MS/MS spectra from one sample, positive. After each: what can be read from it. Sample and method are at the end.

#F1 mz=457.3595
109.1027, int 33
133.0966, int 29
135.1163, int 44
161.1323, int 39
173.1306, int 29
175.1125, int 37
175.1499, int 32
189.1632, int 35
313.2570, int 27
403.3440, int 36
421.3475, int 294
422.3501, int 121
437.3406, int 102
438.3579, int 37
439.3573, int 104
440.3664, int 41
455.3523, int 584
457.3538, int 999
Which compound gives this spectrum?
Best ion formula, uncertain: C30H47O3+. The selected precursor is its M+2 isotope peak. Eluted at 483 s.

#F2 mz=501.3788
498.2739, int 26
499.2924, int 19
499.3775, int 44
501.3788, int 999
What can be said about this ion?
Best ion formula, uncertain: C26H54NaO7+. Another ion of the same compound would help confirm this. Eluted at 483 s.

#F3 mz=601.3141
177.0291, int 27 C4H11NaO4P+
179.0679, int 120 C8H12NaO3+
215.0463, int 16
259.0345, int 136
315.0981, int 350
316.1015, int 50
365.1364, int 14
443.1820, int 44 C19H33NaO8P+ (loss of C9H18O2)
471.1765, int 87 C20H33NaO9P+ (loss of C8H18O)
472.1808, int 21
499.2466, int 94
500.2474, int 31
501.2623, int 41
527.2408, int 134 C24H41NaO9P+ (loss of C4H10O)
528.2454, int 45
545.2514, int 146 C24H43NaO10P+ (loss of C4H8)
546.2557, int 36
601.3149, int 999 C28H51NaO10P+ (precursor)
Identity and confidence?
Likely formula C28H51O10P ([M+Na]+, ion C28H51NaO10P+). This scan alone may not settle the call. Eluted at 492 s.

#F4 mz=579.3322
152.9943, int 44 C3H6O5P+
162.9788, int 66 C4H4O5P+
180.9899, int 428 C4H6O6P+
198.9998, int 79 C4H8O7P+
216.9896, int 68 C7H6O6P+
219.0062, int 69
235.0006, int 310
237.0518, int 80 C8H14O6P+
244.9852, int 170 C8H6O7P+
262.9959, int 999
263.9994, int 88
281.0054, int 37
291.0625, int 35
319.0585, int 140
337.0700, int 34
375.1216, int 48
393.1318, int 44 C16H26O9P+ (loss of C12H26O)
449.1948, int 76 C20H34O9P+ (loss of C8H18O)
What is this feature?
Likely formula C28H51O10P ([M+H]+, ion C28H52O10P+). This scan alone may not settle the call. Eluted at 494 s.
Structure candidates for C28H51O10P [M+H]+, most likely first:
  CCCCOC(=O)CC(C(=O)OCCCC)P(=O)(OCCCC)C(CC(=O)OCCCC)C(=O)OCCCC (in silico) (0.13)
  something else (0.87)

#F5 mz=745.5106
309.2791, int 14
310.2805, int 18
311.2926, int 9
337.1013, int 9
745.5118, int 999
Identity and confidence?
Best ion formula, uncertain: C38H74NaO12+. Another ion of the same compound would help confirm this. Eluted at 506 s.

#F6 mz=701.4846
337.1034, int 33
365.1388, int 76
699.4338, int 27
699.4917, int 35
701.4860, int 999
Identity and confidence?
Best ion formula, uncertain: C36H70NaO11+. This scan alone may not settle the call. Eluted at 509 s.

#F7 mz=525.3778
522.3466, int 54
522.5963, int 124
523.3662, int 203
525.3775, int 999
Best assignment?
Composition C28H54NaO7+; not identified further. This scan alone may not settle the call. Eluted at 514 s.

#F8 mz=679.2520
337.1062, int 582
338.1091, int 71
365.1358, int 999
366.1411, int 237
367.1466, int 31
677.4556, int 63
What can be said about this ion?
Tentative formulas, best first: C40H39O10+ 0.17. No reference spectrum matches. Eluted at 517 s.

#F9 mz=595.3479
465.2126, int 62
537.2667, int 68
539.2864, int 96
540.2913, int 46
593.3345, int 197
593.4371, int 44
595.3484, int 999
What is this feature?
Precursor loses C4H8 to 539.2864. Tentative formulas, best first: C32H51O10+ 0.10. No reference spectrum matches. Eluted at 529 s.

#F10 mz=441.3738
95.0856, int 31 C7H11+
109.1010, int 34 C8H13+
121.1022, int 36 C9H13+
123.1171, int 26 C9H15+
135.1173, int 34 C10H15+
147.1145, int 24
149.0968, int 39 C10H13O+
149.1322, int 25 C11H17+
177.1619, int 22
189.1633, int 43 C14H21+
191.1802, int 27 C14H23+
233.1914, int 47 C16H25O+
235.1689, int 49 C15H23O2+
287.2374, int 126 C20H31O+ (loss of C10H18O)
288.2409, int 30
423.3640, int 27 C30H47O+ (loss of H2O)
438.3467, int 44
441.3732, int 999 C30H49O2+ (precursor)
What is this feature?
Likely formula C30H48O2 ([M+H]+, ion C30H49O2+). This scan alone may not settle the call. Eluted at 535 s.
Structure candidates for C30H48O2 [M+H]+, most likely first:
  11-oxo-alpha-amyrin, CC1CCC2(C)CCC3(C)C(=CC(=O)C4C5(C)CCC(O)C(C)(C)C5CCC43C)C2C1C (0.12)
  11-oxo-beta-amyrin, CC1(C)CCC2(C)CCC3(C)C(=CC(=O)C4C5(C)CCC(O)C(C)(C)C5CCC43C)C2C1 (0.10)
  something else (0.78)

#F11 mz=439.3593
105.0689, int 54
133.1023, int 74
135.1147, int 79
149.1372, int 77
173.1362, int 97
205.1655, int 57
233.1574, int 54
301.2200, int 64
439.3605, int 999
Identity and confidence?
Composition C30H47O2+; not identified further. This scan alone may not settle the call. Eluted at 546 s.

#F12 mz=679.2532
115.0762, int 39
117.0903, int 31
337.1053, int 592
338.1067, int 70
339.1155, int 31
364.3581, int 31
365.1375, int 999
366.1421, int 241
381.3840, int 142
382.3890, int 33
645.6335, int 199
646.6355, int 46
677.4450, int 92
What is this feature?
Formula: undetermined. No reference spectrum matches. Eluted at 548 s.

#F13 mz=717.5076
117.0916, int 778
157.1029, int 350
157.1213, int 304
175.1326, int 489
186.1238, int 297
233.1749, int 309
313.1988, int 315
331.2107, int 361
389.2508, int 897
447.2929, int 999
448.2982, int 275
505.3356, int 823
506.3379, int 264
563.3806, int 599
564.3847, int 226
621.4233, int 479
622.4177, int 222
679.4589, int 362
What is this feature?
Tentative formulas, best first: C46H69O6+ 0.16. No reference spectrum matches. Eluted at 551 s.

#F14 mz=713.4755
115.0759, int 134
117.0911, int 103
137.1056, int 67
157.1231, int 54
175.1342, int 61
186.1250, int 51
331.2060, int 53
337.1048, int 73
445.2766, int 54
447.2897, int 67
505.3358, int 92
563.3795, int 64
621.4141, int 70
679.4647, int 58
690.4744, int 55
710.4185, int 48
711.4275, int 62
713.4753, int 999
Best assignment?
Formula: undetermined. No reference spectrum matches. Eluted at 560 s.

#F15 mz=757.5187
117.0921, int 11 C6H13O2+
175.1313, int 10 C9H19O3+
186.1205, int 6
233.1766, int 5
234.1799, int 5
313.2009, int 5
331.2134, int 8
337.1075, int 6
389.2494, int 14
447.2953, int 14
448.2976, int 6
505.3425, int 14
563.3794, int 11
621.4179, int 13
679.4662, int 10
737.5015, int 9
755.4567, int 6
757.5192, int 999 C42H75N2NaO6P+ (precursor)
Identity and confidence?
Best ion formula, uncertain: C42H75N2NaO6P+. Another ion of the same compound would help confirm this. Eluted at 563 s.

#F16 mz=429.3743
95.0860, int 81 C7H11+
109.1005, int 47 C8H13+
131.0855, int 55 C10H11+
145.1023, int 83 C11H13+
147.1144, int 86
157.1043, int 51
159.1173, int 99 C12H15+
161.0955, int 52 C11H13O+
173.1385, int 51
175.1119, int 174 C12H15O+
177.1272, int 68 C12H17O+
199.1452, int 49
213.1640, int 54 C16H21+
271.2043, int 49 C19H27O+ (loss of C10H22O)
393.3504, int 76 C29H45+ (loss of 2 H2O)
411.3655, int 240 C29H47O+ (loss of H2O)
412.3648, int 92
429.3737, int 999 C29H49O2+ (precursor)
Best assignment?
Likely formula C29H48O2 ([M+H]+, ion C29H49O2+). Class: Steroids and steroid derivatives. Eluted at 564 s.
Structure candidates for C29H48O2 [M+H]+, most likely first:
  CCC(CCC(C)C1CCC2C3C(=O)C=C4CC(O)CCC4(C)C3CCC12C)C(C)C (0.23)
  6alpha-hydroxystigmast-4-en-3-one, CCC(CCC(C)C1CCC2C3CC(O)C4=CC(=O)CCC4(C)C3CCC12C)C(C)C (0.10)
  CCC(CCC(C)C1CCC2C3C(C=O)=C4CC(O)CCC4(C)C3CCC12C)C(C)C (0.05)
  something else (0.62)

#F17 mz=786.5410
117.0925, int 10 C6H13O2+
157.1023, int 9 C12H13+
175.1350, int 7 C9H19O3+
186.1250, int 11 C11H17NNa+
215.1464, int 9
389.2464, int 8
447.2927, int 13
505.3364, int 12
563.3758, int 12
621.4163, int 11
679.4623, int 10
786.5411, int 999 C44H78NNaO7P+ (precursor)
What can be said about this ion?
Probably PC O-36:6, C44H78NO7P, as [M+Na]+. Another ion of the same compound would help confirm this. Eluted at 574 s.

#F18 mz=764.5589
59.0523, int 86
79.0657, int 75
87.0431, int 289 C4H7O2+
99.0798, int 316 C6H11O+
101.0968, int 84 C6H13O+
108.0860, int 872
115.0743, int 385 C6H11O2+
117.0912, int 870 C6H13O2+
137.1074, int 333
157.1224, int 554 C9H17O2+
166.1273, int 233
175.1326, int 999 C9H19O3+
233.1736, int 387 C12H25O4+
251.1857, int 106
291.2169, int 150
309.2258, int 126
367.2711, int 153
425.3181, int 106 C25H46O3P+
Identity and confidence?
Best ion formula, uncertain: C44H79NO7P+. This scan alone may not settle the call. Eluted at 576 s.

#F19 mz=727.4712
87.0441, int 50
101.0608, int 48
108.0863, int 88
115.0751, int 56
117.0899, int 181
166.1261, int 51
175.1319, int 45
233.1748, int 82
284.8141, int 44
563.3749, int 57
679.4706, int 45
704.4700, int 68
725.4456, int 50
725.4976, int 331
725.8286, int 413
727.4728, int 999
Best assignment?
Precursor loses CH4S to 679.4706. Fragments with one fitting formula: 87.0441 C4H7O2+. Formula: undetermined. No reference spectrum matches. Eluted at 579 s.

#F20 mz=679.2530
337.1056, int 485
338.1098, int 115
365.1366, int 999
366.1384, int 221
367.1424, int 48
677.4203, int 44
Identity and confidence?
Tentative formulas, best first: C40H39O10+ 0.12. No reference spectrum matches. Eluted at 581 s.

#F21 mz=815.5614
117.0888, int 11
157.1039, int 12
175.1324, int 8 C9H19O3+
186.1246, int 12
233.1743, int 7 C12H25O4+
244.1662, int 7
337.1019, int 6
389.2527, int 14
447.2926, int 17
505.3393, int 13
563.3757, int 15
621.4219, int 14
622.4246, int 8
679.4639, int 10
737.4974, int 8
795.5294, int 6
813.5320, int 6
815.5616, int 999 C46H81NaO8P+ (precursor)
Identity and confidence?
Best ion formula, uncertain: C46H81NaO8P+. Another ion of the same compound would help confirm this. Eluted at 589 s.

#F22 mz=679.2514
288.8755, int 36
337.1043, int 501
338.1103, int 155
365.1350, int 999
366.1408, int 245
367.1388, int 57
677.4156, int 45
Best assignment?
Tentative formulas, best first: C40H39O10+ 0.20; C38H40NaO10+ 0.13; C29H43O18+ 0.09. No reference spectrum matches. Eluted at 609 s.

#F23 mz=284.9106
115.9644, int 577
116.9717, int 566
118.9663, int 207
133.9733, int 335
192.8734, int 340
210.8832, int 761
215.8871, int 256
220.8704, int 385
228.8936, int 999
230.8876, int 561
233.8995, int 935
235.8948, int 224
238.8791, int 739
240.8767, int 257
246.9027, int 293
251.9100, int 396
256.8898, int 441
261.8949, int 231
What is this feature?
Likely inorganic or metal-containing ion. Eluted at 636 s.

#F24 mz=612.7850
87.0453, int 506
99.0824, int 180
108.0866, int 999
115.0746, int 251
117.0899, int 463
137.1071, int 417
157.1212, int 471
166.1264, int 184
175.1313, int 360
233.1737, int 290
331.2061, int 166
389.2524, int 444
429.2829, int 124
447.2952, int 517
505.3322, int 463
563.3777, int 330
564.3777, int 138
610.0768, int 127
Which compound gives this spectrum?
Fragments with one fitting formula: 99.0824 C6H11O+, 87.0453 C4H7O2+. Formula: undetermined. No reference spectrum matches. Eluted at 640 s.

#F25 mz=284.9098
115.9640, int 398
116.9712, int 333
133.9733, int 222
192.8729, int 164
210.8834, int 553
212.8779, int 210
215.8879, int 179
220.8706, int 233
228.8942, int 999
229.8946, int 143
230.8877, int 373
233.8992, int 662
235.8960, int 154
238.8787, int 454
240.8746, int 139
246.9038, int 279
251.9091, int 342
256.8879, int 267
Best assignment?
Likely inorganic or metal-containing ion. Eluted at 667 s.

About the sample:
Organism or sample type: Homo sapiens
Mass spectrometer: maXis
Preparation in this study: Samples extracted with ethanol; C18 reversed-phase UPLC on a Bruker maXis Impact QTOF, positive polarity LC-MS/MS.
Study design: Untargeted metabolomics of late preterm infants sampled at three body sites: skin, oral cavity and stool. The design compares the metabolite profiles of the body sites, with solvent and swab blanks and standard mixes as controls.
Material: skin swab
Method: C18 RP-UPLC maXis Impact positive mode
Clinical group: healthy late preterm infant
